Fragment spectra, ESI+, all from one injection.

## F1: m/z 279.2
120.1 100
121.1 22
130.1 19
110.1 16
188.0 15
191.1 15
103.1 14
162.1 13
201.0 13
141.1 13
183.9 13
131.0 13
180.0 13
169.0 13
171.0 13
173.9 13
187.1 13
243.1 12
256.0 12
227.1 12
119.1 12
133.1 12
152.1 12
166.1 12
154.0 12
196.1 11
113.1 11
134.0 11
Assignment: Tentative composition C15H23N2O3+. A better scan would help confirm this. Retention time: 3.2 min.

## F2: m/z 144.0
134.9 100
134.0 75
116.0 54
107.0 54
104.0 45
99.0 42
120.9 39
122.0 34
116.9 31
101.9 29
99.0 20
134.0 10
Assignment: Reads as inorganic or metal-containing ion. Retention time: 3.3 min.

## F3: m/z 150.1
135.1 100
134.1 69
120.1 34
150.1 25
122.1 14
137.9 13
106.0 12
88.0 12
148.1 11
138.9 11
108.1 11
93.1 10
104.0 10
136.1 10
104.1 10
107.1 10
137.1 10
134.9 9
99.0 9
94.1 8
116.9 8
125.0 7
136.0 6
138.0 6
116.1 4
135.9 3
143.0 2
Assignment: The ion is C10H16N+. A better scan would help confirm this. Retention time: 3.8 min.

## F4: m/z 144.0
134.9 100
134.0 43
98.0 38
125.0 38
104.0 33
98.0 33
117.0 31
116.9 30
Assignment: Reads as inorganic or metal-containing ion. Retention time: 3.8 min.

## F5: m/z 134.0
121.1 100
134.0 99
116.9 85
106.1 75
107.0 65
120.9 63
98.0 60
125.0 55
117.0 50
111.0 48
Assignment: Reads as inorganic or metal-containing ion. Retention time: 3.9 min.

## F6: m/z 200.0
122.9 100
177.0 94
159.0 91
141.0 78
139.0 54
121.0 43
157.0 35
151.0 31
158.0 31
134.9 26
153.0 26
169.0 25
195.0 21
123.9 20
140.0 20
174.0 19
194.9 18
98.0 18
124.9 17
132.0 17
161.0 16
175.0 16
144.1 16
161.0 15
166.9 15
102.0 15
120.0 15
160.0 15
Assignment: Reads as inorganic or metal-containing ion. Retention time: 4.0 min.

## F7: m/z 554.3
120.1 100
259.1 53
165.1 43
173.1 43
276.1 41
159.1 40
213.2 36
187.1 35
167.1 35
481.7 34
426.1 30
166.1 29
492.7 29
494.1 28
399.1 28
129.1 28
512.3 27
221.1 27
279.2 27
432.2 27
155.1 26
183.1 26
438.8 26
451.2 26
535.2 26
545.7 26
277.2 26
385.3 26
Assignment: Tentative composition C29H40N5O6+. This spectrum alone may not be enough to confirm it. Retention time: 4.0 min.

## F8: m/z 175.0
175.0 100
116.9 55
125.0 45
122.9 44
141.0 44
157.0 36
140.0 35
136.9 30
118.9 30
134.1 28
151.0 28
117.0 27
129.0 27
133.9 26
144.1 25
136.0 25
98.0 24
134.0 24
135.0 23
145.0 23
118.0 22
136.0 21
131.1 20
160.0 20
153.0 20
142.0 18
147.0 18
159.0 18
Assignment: Reads as inorganic or metal-containing ion. Retention time: 4.2 min.

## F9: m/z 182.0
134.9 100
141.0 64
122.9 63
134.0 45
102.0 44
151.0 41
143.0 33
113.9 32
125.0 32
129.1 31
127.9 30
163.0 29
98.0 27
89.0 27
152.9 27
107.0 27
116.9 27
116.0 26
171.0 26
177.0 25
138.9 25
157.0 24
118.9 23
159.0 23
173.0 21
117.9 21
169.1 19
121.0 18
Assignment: Reads as inorganic or metal-containing ion. Retention time: 4.3 min.

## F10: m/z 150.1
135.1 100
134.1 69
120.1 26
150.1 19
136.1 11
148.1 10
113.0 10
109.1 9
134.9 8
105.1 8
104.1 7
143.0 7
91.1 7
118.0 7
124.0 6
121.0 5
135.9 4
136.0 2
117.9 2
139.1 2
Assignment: Tentative composition C10H16N+. A better scan would help confirm this. Retention time: 4.4 min.

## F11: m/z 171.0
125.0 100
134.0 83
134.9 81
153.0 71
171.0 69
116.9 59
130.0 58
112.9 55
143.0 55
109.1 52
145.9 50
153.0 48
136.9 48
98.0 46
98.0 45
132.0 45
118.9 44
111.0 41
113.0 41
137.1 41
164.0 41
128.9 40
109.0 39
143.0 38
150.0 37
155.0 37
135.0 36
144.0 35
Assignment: Reads as inorganic or metal-containing ion. Retention time: 4.4 min.

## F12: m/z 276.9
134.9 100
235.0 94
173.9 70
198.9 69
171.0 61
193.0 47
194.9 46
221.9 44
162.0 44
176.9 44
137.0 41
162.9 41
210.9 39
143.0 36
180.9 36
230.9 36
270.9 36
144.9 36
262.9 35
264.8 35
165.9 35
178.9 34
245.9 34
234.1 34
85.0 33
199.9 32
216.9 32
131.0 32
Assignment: Reads as inorganic or metal-containing ion. Retention time: 4.5 min.

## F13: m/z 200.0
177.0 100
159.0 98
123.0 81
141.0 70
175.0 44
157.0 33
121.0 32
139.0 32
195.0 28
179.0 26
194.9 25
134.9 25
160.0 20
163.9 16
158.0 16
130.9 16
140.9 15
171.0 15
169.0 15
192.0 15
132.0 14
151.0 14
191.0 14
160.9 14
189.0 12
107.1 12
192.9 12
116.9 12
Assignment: Reads as inorganic or metal-containing ion. Retention time: 4.5 min.

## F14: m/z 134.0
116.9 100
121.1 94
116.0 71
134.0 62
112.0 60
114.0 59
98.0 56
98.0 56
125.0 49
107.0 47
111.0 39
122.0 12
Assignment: Reads as inorganic or metal-containing ion. A better scan would help confirm this. Retention time: 4.5 min.

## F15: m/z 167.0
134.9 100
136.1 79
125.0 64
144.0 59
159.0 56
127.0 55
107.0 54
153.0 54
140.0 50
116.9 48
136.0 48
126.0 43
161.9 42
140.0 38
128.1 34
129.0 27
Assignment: Reads as inorganic or metal-containing ion. Retention time: 4.6 min.

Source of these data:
Sample origin: Homo sapiens
Instrument: maXis
Sample: material: sputum; method: Bruker maXis qTOF, positive mode, LC-MS/MS; extract: ethyl acetate then methanol; clinical group: cystic fibrosis
Data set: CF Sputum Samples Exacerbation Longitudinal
Keywords: cystic fibrosis, sputum
MassIVE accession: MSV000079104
